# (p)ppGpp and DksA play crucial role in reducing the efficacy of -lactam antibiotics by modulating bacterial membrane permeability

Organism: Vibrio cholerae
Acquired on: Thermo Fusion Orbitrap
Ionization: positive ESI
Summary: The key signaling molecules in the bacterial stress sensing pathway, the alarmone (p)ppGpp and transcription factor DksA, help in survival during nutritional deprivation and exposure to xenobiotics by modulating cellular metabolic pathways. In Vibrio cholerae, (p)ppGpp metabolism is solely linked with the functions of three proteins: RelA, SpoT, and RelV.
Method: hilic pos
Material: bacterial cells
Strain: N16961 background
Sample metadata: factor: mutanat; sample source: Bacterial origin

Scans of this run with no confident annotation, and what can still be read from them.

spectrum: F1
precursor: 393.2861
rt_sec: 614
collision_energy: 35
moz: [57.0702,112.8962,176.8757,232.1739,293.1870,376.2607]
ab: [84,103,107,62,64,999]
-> Tentatively CC(C)(C)C(=O)Nc1cc(NC(=O)C(C)(C)C)cc(NC(=O)C(C)(C)C)c1 or a related isomer (C21H33N3O3, [M+NH4]+). Likely class: Benzene and substituted derivatives.
Annotated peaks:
  376.2607 = C21H34N3O3+ loss of NH3
  293.1870 = C16H25N2O3+
  57.0702 = C4H9+
Chance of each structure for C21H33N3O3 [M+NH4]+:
  CC(C)(C)C(=O)Nc1cc(NC(=O)C(C)(C)C)cc(NC(=O)C(C)(C)C)c1, p=0.42
  not listed, p=0.58

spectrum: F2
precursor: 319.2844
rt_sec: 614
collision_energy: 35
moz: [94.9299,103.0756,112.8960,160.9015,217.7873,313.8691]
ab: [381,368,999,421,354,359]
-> Ion formula probably C18H39O4+. Another ion of the same compound would help confirm this. Much of the strong signal is not assigned to this ion.

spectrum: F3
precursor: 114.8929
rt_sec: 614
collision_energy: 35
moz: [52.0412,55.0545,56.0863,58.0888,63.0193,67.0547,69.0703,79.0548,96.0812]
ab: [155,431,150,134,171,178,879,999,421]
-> No confident match or formula. The spectrum may be mixed.

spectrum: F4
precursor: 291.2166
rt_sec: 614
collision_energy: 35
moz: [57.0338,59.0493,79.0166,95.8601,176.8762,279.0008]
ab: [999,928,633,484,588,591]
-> Ion formula probably C15H31O5+.

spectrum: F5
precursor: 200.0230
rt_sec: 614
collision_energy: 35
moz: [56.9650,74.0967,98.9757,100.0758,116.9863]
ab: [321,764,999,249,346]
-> Reads as inorganic or metal-containing ion.

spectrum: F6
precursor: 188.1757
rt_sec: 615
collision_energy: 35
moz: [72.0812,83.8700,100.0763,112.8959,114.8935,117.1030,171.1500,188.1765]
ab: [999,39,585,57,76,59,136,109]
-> [M+H]+ of C9H21N3O, probably N1-Acetylspermidine, CC(=O)NCCCNCCCCN. Likely class: Carboximidic acids and derivatives.
Annotated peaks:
  188.1765 = precursor
  171.1500 = C9H19N2O+ loss of NH3
  117.1030 = C5H13N2O+ (piece *NCCCNC(C)=O)
  100.0763 = C5H10NO+ (piece *CCCNC(C)=O)
  72.0812 = C4H10N+ (piece *CCCCN)
Chance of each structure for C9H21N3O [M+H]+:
  N1-Acetylspermidine, CC(=O)NCCCNCCCCN, p=0.85
  not listed, p=0.15

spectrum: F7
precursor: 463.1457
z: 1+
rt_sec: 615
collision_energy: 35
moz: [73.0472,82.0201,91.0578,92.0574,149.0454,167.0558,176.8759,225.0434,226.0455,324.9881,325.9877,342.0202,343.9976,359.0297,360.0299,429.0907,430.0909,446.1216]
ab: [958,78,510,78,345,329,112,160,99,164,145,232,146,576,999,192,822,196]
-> Reads as siloxane background ion.

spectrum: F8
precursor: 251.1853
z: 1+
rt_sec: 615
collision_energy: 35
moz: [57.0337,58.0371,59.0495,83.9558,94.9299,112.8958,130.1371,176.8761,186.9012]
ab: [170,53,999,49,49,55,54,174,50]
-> Tentatively Tetrapropylene glycol, CC(O)COC(C)COC(C)COC(C)CO (C12H26O5, [M+H]+). This scan alone may not settle the call.
Annotated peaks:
  59.0495 = C3H7O+
  57.0337 = C3H5O+
Chance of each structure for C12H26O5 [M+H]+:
  Tetrapropylene glycol, CC(O)COC(C)COC(C)COC(C)CO, p=0.59
  CC(O)COC(C)COCC(C)OCC(C)O, p=0.05
  not listed, p=0.36
